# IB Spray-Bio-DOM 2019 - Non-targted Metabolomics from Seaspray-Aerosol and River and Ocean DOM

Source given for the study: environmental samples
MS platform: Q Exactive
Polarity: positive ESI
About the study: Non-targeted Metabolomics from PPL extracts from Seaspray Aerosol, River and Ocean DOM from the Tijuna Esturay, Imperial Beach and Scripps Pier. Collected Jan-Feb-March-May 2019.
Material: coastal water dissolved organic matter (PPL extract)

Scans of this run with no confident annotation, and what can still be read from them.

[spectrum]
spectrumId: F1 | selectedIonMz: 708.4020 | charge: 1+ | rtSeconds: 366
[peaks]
1. 87.044 <5> = C4H7O2+
2. 89.060 <29> = C4H9O2+
3. 103.076 <3>
4. 117.055 <100> = C5H9O3+
5. 117.091 <3>
6. 133.086 <18>
7. 161.081 <9> = C7H13O4+
8. 177.113 <5> = C8H17O4+
ID: Tentatively COC(=O)COCCOCCOCCOCCOCCOCCOCCOCCOCCOCCOCCOCCOCC(=O)OC or a related isomer (C30H58O17, [M+NH4]+). Likely class: Carboxylic acids and derivatives. Estimated probability 0.52.
Candidates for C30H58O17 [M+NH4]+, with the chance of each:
- COC(=O)COCCOCCOCCOCCOCCOCCOCCOCCOCCOCCOCCOCCOCC(=O)OC: 41%
- O=C(O)CCOCCOCCOCCOCCOCCOCCOCCOCCOCCOCCOCCOCCOCCC(=O)O: 30%
- other: 29%

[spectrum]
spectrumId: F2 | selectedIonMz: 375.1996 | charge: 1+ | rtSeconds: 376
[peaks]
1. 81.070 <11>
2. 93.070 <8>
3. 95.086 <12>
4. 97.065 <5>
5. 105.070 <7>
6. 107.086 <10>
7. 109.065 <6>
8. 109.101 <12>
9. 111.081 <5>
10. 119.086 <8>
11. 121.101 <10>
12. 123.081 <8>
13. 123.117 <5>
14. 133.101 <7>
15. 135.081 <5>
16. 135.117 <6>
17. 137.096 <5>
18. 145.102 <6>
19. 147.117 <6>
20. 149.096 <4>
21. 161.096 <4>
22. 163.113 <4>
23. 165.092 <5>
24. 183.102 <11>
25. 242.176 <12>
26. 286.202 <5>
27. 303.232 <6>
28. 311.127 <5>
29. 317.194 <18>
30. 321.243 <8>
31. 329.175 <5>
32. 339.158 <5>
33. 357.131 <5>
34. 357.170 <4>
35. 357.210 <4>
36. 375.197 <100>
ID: Small ions: 161.096 C11H13O+, 149.096 C10H13O+, 147.117 C11H15+, 145.102 C11H13+, 137.096 C9H13O+, 135.117 C10H15+, 135.081 C9H11O+, 123.117 C9H15+, 123.081 C8H11O+, 121.101 C9H13+, 119.086 C9H11+, 111.081 C7H11O+, 109.101 C8H13+, 109.065 C7H9O+, 107.086 C8H11+, 105.070 C8H9+, 97.065 C6H9O+, 95.086 C7H11+, 93.070 C7H9+, 81.070 C6H9+. Formula: undetermined. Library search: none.

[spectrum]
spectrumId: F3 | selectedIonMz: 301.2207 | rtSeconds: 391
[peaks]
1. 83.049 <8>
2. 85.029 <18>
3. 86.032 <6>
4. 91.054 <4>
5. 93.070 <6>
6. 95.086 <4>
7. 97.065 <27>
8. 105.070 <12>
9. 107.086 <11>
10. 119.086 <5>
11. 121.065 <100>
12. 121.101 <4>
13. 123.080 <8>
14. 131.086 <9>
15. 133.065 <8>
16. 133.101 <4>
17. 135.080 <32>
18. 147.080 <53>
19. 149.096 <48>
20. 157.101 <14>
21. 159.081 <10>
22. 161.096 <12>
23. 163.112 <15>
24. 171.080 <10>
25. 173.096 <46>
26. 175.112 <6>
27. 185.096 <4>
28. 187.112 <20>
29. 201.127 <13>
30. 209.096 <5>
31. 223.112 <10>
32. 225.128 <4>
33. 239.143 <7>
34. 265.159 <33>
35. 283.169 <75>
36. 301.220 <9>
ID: Tentative composition C16H30NO4+. What was isolated is the M+1 isotope of that ion. Estimated probability 0.86.
